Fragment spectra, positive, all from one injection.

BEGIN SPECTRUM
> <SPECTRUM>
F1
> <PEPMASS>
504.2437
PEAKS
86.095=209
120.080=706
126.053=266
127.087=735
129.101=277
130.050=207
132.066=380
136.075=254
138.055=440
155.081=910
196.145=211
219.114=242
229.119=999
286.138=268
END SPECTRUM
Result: Small ions: 138.055 C7H8NO2+, 132.066 C5H10NO3+, 130.050 C5H8NO3+, 127.087 C6H11N2O+, 120.080 C8H10N+. RT 2.5 min.

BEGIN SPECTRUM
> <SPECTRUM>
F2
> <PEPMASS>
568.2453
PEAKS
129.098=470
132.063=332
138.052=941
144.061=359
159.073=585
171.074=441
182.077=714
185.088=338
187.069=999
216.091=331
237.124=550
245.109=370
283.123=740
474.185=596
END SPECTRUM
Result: No confident match or formula. RT 2.4 min.

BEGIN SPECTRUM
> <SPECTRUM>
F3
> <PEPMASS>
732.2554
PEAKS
126.055=107 "C6H8NO2+"
138.055=251 "C7H8NO2+"
144.065=93 "C6H10NO3+"
162.077=157 "C7H8N5+"
168.066=116 "C8H10NO3+"
172.107=66 "C7H14N3O2+"
186.075=63 "C8H12NO4+"
204.088=125
276.106=78 "C7H14N7O5+"
299.128=67
327.119=999
328.123=192
388.142=73
732.251=82 "C30H38N9O13+ (precursor)"
END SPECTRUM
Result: Best ion formula, uncertain: C30H38N9O13+. A better scan would help confirm this. (p = 0.61). RT 2.2 min.
Structure candidates for C30H37N9O13 [M+H]+, most likely first: N=c1nc(O)c2c([nH]1)NCC(CNc1ccc(C(=O)NC(CCC(=O)NC(CCC(=O)NC(CCC(=O)O)C(=O)O)C(=O)O)C(=O)O)cc1)N2C=O: 0.23 | Nc1nc2c(c(=O)[nH]1)NC(CN(C=O)c1ccc(C(=O)NC(CCC(=O)NC(CCC(=O)NC(CCC(=O)O)C(=O)O)C(=O)O)C(=O)O)cc1)CN2: 0.09 | none of these: 0.68

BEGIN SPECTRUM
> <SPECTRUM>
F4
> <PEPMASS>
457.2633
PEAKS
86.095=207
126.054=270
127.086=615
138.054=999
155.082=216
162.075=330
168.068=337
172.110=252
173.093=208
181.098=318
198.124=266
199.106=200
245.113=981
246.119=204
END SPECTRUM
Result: Unknown. RT 2.3 min.

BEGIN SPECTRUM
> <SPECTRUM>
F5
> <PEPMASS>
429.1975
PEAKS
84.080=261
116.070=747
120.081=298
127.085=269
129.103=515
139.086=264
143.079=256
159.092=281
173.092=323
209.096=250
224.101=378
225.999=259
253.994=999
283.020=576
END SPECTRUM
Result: Small ions: 120.081 C8H10N+, 116.070 C5H10NO2+, 84.080 C5H10N+. RT 2.4 min.

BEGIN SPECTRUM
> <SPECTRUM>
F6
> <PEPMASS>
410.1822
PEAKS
86.095=145
110.066=145
129.098=410
132.097=117
136.073=999
138.051=133
139.081=150
147.040=174 "C4H7N2O4+"
156.071=113
169.094=136
182.080=137 "C9H12NO3+"
197.127=111 "C8H15N5O+•"
201.119=320
247.121=174 "C14H17NO3+•"
END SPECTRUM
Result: Best ion formula, uncertain: C21H24N5O4+. (p = 0.55). RT 2.5 min.

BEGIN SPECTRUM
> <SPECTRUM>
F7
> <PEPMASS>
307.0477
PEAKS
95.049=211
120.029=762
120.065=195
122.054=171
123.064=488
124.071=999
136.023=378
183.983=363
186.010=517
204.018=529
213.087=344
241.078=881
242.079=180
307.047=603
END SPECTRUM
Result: Unknown. RT 2.6 min.

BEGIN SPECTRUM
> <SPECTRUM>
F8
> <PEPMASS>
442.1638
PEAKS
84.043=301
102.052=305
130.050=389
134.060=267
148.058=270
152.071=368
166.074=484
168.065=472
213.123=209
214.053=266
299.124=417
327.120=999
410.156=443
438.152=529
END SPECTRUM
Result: Small ions: 130.050 C5H8NO3+, 84.043 C4H6NO+. RT 2.3 min.

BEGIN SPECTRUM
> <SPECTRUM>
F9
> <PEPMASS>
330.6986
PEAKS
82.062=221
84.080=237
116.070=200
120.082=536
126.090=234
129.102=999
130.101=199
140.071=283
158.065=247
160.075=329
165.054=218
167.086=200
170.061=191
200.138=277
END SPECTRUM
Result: Small ions: 116.070 C5H10NO2+, 84.080 C5H10N+. RT 2.2 min.

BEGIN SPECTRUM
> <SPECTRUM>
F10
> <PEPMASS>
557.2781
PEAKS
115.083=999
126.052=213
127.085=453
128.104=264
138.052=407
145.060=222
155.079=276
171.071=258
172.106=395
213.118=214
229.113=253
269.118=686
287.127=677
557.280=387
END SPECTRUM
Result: Small ions: 145.060 C5H9N2O3+. RT 2.4 min.

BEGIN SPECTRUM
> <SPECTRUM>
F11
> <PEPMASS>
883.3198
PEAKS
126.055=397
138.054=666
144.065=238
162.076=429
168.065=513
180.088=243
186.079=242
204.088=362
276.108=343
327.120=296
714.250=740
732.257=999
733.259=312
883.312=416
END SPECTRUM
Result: Small ions: 144.065 C6H10NO3+, 126.055 C6H8NO2+. RT 2.3 min.

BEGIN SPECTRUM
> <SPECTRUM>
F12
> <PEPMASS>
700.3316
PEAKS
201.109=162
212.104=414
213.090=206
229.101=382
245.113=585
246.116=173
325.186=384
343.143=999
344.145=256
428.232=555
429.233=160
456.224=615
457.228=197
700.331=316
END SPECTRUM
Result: No annotation. RT 3.2 min.

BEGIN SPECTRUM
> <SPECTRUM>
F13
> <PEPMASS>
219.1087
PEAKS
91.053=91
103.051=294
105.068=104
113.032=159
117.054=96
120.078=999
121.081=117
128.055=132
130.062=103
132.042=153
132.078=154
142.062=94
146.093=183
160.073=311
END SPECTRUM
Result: Tentative formulas, best first: C7H15N4O4+ (score 0.23, explains 60%). RT 2.5 min.

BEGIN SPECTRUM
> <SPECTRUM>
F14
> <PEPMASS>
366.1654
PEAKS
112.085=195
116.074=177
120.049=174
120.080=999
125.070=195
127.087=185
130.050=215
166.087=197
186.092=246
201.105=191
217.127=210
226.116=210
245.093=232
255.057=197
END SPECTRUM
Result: Small ions: 130.050 C5H8NO3+, 120.080 C8H10N+. RT 2.3 min.

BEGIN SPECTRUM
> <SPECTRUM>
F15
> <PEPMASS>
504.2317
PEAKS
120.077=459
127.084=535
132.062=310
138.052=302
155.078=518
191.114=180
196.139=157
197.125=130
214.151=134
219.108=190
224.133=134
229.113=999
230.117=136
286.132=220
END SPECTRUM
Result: Unknown. RT 2.5 min.

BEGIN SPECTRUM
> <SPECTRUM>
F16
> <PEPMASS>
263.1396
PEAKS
91.056=80
93.073=114
98.057=105
103.053=222
116.069=227
120.081=999 "C8H10N+"
121.082=130
130.066=87
135.091=116 "C8H11N2+"
146.096=82 "C10H12N+"
158.063=143
159.045=78
177.063=77
192.101=95 "C11H14NO2+ (loss of C3H5NO)"
END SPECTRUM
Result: Likely formula C14H18N2O3 ([M+H]+, ion C14H19N2O3+). Likely class: Carboxylic acids and derivatives. (p = 0.88). RT 2.2 min.

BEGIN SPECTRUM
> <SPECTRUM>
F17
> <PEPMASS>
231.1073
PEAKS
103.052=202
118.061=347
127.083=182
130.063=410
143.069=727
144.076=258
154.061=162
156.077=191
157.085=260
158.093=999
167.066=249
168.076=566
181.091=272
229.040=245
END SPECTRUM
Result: Small ions: 168.076 C7H10N3O2+, 144.076 C5H10N3O2+. RT 2.4 min.

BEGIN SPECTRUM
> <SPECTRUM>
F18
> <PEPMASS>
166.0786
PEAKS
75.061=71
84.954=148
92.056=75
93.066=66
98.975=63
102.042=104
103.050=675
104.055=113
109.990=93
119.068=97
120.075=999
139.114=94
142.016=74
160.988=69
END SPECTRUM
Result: Not annotated. RT 3.0 min.

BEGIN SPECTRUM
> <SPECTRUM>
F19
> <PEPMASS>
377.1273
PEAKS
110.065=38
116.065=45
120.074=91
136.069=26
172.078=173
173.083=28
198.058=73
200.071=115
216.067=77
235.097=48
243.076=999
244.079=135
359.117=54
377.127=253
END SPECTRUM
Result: Tentative formulas, best first: C17H21N4O4S+ (score 0.58, explains 85%). Top candidate: [M+H]+ of C17H20N4O4S. Under C17H21N4O4S+: assigned ions: 359.117 C17H19N4O3S+, 243.076 C13H11N2O3+, 216.067 C12H10NO3+, 198.058 C9H12NO2S+, 172.078 C8H14NOS+. RT 2.8 min.

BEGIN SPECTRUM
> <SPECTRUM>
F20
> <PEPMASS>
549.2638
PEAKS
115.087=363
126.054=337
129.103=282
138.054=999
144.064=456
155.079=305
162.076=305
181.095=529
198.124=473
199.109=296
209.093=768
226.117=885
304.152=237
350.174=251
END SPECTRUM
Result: Small ions: 144.064 C6H10NO3+, 129.103 C6H13N2O+, 115.087 C5H11N2O+. RT 2.3 min.

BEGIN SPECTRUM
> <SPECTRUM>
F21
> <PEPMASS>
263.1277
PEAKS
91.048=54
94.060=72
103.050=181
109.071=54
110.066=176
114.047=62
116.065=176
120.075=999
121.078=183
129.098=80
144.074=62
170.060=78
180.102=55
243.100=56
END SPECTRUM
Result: Small ions: 103.050 C3H7N2O2+. RT 2.6 min.

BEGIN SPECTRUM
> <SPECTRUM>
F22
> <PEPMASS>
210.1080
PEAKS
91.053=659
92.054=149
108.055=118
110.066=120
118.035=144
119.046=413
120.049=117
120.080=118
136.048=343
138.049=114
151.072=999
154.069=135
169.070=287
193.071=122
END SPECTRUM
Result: Mass differences fit C3H9NO2 to 119.046. RT 2.4 min.

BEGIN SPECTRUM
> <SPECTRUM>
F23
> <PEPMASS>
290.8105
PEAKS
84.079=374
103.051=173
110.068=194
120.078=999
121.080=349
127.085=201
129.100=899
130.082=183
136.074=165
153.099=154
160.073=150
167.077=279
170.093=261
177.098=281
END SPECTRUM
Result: No confident match or formula. RT 2.4 min.

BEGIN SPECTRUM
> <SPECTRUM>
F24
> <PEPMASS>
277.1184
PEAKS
84.045=186
84.079=85
110.070=124
118.068=194
119.049=83 "C8H7O+"
120.080=999 "C8H10N+"
129.104=88
130.065=82 "C9H8N+"
149.023=118 "C8H5O3+"
156.075=98
161.075=93
184.078=96
186.092=121 "C12H12NO+ (loss of C2H5NO3)"
224.185=83
END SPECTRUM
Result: Likely formula C14H16N2O4 ([M+H]+, ion C14H17N2O4+). Likely class: Carboxylic acids and derivatives. (p = 0.84). RT 2.3 min.

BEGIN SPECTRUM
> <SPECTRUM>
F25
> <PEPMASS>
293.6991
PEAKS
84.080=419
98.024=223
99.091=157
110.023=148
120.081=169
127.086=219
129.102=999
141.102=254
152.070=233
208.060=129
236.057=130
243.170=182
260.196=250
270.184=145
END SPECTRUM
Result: Small ions: 84.080 C5H10N+. RT 3.2 min.

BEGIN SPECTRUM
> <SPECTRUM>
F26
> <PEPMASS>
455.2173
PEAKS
96.043=176
126.055=200 "C6H8NO2+"
127.086=421 "C6H11N2O+"
138.054=999 "C7H8NO2+"
144.065=267 "C6H10NO3+"
155.081=320 "C7H11N2O2+"
162.075=260
168.067=289 "C11H8N2+•"
169.133=171 "C9H17N2O+"
172.108=344
173.091=179 "C7H13N2O3+"
199.110=330
244.128=173
245.112=248 "C10H17N2O5+"
END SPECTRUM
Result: Best ion formula, uncertain: C25H31N2O6+. (p = 0.55). RT 2.3 min.

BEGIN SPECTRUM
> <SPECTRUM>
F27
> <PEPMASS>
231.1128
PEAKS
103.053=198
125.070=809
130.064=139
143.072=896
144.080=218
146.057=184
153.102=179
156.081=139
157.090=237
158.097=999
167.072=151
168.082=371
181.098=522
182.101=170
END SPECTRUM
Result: Ion formula C13H15N2O2+; adduct and structure open. RT 2.4 min.

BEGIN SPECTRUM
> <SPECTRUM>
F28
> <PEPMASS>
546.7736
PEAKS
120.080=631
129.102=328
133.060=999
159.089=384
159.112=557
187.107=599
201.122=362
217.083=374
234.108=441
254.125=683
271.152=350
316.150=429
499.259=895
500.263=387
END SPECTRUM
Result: Small ions: 120.080 C8H10N+. RT 3.1 min.

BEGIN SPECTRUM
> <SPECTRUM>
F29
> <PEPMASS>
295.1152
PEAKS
84.045=165 "C4H6NO+"
84.080=87 "C5H10N+"
86.094=111
119.036=223 "C7H5NO+•"
120.081=140 "C8H10N+"
127.085=128
129.103=209
130.050=142 "C5H8NO3+"
136.062=999 "C5H6N5+"
152.065=111
162.041=410 "C6H4N5O+"
169.046=119
181.092=118
184.086=87
END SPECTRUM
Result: Likely formula C11H14N6O4 ([M+H]+, ion C11H15N6O4+). A better scan would help confirm this. (p = 0.81). RT 2.3 min.
Structure candidates for C11H14N6O4 [M+H]+, most likely first: COC(=O)C(NC(=O)Nc1ncnc2nc[nH]c12)C(C)O (in silico): 0.17 | none of these: 0.83

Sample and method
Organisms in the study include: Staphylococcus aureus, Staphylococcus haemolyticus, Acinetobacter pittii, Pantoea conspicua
Instrument: maXis
Extract: 50% methanol
Material: bacterial isolate extract
Method: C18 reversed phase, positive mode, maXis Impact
Title: Metabolome vs Metagenome Project
MassIVE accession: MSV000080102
